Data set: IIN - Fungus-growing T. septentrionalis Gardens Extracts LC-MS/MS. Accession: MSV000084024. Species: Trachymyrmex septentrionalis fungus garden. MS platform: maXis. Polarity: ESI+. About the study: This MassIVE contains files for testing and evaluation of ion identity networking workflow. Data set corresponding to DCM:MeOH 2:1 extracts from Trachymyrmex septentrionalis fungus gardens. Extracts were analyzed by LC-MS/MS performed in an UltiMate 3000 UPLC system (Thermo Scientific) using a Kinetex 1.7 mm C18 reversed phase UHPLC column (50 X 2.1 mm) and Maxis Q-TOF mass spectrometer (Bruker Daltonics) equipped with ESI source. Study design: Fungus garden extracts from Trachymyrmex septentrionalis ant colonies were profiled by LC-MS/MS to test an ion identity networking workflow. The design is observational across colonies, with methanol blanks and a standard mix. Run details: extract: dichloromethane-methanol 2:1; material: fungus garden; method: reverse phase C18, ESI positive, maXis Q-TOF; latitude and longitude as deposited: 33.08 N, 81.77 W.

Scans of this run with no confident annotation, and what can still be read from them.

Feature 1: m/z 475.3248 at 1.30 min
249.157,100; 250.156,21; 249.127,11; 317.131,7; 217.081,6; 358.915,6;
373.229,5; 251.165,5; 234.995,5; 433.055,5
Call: Ion formula probably C24H44N4NaO4+. This ion alone may not settle the call.

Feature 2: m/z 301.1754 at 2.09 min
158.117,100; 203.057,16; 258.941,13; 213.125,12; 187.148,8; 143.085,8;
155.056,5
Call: Tentative formulas, best first: C14H25N2O5+ (56% of fragment height).

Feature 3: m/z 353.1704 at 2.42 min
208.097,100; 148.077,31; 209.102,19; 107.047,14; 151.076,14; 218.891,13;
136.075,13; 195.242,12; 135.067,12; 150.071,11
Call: Ion formula probably C17H25N2O6+.

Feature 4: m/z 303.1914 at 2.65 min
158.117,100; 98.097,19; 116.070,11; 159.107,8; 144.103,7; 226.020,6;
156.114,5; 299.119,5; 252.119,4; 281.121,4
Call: C14H27N2O5+; most likely C14H26N2O5 as [M+H]+. No structure assigned. Likely class: Carboxylic acids and derivatives.

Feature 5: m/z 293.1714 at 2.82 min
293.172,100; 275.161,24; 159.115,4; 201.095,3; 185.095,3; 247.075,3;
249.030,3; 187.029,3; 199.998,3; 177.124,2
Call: Losses from the precursor: H2O to 275.161. Ion formula probably C15H26NaO4+.

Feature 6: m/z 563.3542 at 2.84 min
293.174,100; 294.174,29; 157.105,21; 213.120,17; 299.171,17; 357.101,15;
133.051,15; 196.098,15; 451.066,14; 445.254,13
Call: Ion formula probably C30H52NaO8+.

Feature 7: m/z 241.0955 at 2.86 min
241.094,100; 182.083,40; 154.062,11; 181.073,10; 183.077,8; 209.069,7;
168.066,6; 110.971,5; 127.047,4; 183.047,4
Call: Losses from the precursor: CH4O to 209.069, C2H4O2 to 181.073.

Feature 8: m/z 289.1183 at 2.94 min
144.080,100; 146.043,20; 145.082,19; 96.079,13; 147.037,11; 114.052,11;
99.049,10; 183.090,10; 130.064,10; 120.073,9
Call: Ion formula probably C15H17N2O4+.

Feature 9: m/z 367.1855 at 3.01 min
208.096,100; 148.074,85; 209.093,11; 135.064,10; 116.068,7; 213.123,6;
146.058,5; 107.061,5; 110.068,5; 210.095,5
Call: C18H27N2O6+; most likely C18H26N2O6 as [M+H]+. No structure assigned.

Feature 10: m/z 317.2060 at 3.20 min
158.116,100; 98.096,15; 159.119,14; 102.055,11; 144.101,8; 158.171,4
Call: By mass alone: 102.055 C4H8NO2+, 98.096 C6H12N+.

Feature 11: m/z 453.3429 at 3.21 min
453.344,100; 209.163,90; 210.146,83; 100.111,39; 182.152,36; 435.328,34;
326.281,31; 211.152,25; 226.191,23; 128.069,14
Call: Ion formula probably C24H45N4O4+. This ion alone may not settle the call.

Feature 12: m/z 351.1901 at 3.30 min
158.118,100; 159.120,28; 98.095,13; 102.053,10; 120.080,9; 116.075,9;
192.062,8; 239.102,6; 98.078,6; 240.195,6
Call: Ion formula probably C18H27N2O5+.
Candidates for C18H26N2O5 [M+H]+, with the chance of each: CC(C)CC(NC(C)C(=O)O)C(=O)NC(Cc1ccccc1)C(=O)O: 0.14; CC(C)CC(NC(C)C(=O)NC(Cc1ccccc1)C(=O)O)C(=O)O: 0.03; none of these: 0.83

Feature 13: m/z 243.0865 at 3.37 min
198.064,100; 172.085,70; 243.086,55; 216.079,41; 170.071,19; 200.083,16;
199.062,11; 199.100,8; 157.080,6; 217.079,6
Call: Losses from the precursor: CH3NO to 198.064. [M+H]+ of C12H10N4O2, probably lumichrome, Cc1cc2nc3[nH]c(=O)[nH]c(=O)c3nc2cc1C. Likely class: Pteridines and derivatives. A better scan would help confirm this.
Candidates for C12H10N4O2 [M+H]+, with the chance of each: lumichrome, Cc1cc2nc3[nH]c(=O)[nH]c(=O)c3nc2cc1C: 0.83; none of these: 0.17

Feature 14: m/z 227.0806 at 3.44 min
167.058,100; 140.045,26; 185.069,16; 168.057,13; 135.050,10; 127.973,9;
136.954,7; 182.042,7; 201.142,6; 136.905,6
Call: Losses from the precursor: C2H2O to 185.069. C13H11N2O2+; most likely C13H10N2O2 as [M+H]+. No structure assigned. Much of the strong signal is not assigned to this ion.

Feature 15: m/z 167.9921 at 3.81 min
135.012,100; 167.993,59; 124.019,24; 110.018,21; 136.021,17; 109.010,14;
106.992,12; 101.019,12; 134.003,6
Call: The ion is C7H6NS2+. A better scan would help confirm this. Much of the strong signal is not assigned to this ion.

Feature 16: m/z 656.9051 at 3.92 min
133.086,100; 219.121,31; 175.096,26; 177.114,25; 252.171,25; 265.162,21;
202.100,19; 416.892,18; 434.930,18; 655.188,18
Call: No annotation.

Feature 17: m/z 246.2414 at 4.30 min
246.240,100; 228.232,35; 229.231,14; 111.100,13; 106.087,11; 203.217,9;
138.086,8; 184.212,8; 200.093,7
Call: Losses from the precursor: H2O to 228.232. By mass alone: 106.087 C4H12NO2+.

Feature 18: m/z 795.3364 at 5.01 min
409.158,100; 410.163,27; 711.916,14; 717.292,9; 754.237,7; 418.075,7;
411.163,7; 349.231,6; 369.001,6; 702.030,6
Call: Ion formula probably C44H52NaO12+. This ion alone may not settle the call.

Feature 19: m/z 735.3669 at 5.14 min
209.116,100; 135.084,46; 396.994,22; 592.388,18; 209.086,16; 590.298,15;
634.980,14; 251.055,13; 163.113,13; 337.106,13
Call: Ion formula probably C42H55O11+. A better scan would help confirm this.
Candidates for C42H54O11 [M+H]+, with the chance of each: CC(C)(c1ccc(OCC(O)CO)cc1)c1ccc(OCC(O)COCC(O)COc2ccc(C(C)(C)c3ccc(OCC(O)CO)cc3)cc2)cc1 (in silico): 0.12; CC(C)(c1ccc(OCC(O)CO)cc1)c1ccc(OCC(O)COC(CO)COc2ccc(C(C)(C)c3ccc(OCC(O)CO)cc3)cc2)cc1: 0.08; none of these: 0.80

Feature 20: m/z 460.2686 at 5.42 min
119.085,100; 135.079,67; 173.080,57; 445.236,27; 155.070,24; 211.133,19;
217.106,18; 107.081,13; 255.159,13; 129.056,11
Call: The ion is C26H38NO6+. A better scan would help confirm this.

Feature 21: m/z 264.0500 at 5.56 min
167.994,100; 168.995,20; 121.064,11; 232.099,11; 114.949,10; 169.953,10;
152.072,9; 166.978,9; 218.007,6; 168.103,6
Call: Tentatively 2-(1,3-benzothiazol-2-ylsulfanyl)cyclohexan-1-one, O=C1CCCCC1Sc1nc2ccccc2s1 (C13H13NOS2, [M+H]+). Likely class: Benzothiazoles. A better scan would help confirm this.
Candidates for C13H13NOS2 [M+H]+, with the chance of each: 2-(1,3-benzothiazol-2-ylsulfanyl)cyclohexan-1-one, O=C1CCCCC1Sc1nc2ccccc2s1: 0.59; none of these: 0.41

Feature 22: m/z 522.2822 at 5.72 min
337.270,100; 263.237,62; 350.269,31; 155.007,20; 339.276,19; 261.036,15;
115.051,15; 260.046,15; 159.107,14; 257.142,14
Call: The ion is C24H45NO9P+. Likely class: Glycerophospholipids.

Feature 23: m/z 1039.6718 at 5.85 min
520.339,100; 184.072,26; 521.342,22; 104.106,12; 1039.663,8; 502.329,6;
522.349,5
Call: Ion formula probably C52H101N2O14P2+. Much of the strong signal is not assigned to this ion.

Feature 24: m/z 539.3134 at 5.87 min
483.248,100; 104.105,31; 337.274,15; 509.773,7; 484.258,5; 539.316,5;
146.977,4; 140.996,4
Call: Losses from the precursor: C4H8 to 483.248. Ion formula probably C24H48N2O9P+. This ion alone may not settle the call.

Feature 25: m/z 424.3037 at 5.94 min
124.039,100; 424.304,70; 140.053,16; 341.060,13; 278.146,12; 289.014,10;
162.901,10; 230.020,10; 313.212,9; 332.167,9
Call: Ion formula probably C24H42NO5+. A better scan would help confirm this.

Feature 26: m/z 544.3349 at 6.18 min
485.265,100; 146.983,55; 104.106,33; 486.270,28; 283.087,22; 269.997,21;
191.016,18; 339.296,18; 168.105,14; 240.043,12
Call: Losses from the precursor: C3H9N to 485.265. Ion formula probably C26H52NNaO7P+. Likely class: Glycerophospholipids.

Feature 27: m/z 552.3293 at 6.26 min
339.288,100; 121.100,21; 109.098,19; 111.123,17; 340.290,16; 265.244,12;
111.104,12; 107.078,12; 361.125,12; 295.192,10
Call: Ion formula probably C26H51NO9P+. Likely class: Glycerophospholipids.
Candidates for C26H50NO9P [M+H]+, with the chance of each: CCCCCCCCC=CCCCCCCCC(=O)OCC(COCC)OP(=O)(O)OCC(N)C(=O)O: 0.06; CCCCCCCCC=CCCCCCCCC(=O)OC(CO)COP(=O)(O)OCCNC(=O)OCC (in silico): 0.05; none of these: 0.89

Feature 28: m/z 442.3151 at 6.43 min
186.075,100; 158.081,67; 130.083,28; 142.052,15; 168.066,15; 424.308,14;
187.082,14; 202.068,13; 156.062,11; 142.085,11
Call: Ion formula probably C24H44NO6+.

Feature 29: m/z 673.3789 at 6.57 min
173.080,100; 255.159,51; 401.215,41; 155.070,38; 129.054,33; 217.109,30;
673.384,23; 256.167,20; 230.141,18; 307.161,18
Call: Ion formula probably C34H57O13+. This ion alone may not settle the call.

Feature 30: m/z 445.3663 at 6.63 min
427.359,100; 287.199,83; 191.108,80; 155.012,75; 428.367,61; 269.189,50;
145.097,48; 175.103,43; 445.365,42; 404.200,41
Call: The ion is C29H49O3+. Much of the strong signal is not assigned to this ion.

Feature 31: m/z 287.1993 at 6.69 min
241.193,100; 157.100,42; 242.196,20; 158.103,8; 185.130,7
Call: Losses from the precursor: CH2O2 to 241.193. Ion formula probably C19H27O2+. This ion alone may not settle the call.

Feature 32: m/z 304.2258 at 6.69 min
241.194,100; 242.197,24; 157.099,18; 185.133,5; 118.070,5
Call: Ion formula probably C19H30NO2+. A better scan would help confirm this.

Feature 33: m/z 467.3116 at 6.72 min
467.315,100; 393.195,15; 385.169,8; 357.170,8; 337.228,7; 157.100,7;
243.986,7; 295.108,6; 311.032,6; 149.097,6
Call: By mass alone: 149.097 C10H13O+.

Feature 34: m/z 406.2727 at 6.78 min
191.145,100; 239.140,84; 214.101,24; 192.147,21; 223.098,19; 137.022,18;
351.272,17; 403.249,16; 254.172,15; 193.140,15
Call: Tentative formulas, best first: C19H40N3O4S+ (68% of fragment height).
